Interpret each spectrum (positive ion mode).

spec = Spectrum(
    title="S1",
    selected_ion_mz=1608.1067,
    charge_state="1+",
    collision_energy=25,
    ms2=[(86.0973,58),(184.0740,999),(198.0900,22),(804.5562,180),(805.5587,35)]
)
Likely the lipid PC 38:7 (C46H78NO8P, [2M+H]+). Another ion of the same compound would help confirm this. Eluted at 460 s.
Annotated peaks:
m/z 86.0973 C5H12N+
m/z 184.0740 C5H15NO4P+

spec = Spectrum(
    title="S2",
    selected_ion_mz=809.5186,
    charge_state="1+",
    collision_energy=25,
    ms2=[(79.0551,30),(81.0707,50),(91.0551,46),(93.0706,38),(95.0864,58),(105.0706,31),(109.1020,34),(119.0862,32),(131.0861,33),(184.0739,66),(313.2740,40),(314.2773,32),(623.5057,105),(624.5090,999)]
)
The ion is C44H75NO10P+. What was isolated is the M+1 isotope of that ion. Eluted at 461 s.

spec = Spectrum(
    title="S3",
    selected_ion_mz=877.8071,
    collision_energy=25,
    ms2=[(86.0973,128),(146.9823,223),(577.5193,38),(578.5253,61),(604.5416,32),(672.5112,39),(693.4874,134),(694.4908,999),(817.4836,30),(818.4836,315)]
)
The ion is C55H106NO6+. What was isolated is the M+1 isotope of that ion. The spectrum may be mixed. Eluted at 461 s.

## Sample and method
Acquired on: Thermo Q Exactive Plus Orbitrap
Run type: pooled QC
Method: positive mode, reversed phase C18
Sample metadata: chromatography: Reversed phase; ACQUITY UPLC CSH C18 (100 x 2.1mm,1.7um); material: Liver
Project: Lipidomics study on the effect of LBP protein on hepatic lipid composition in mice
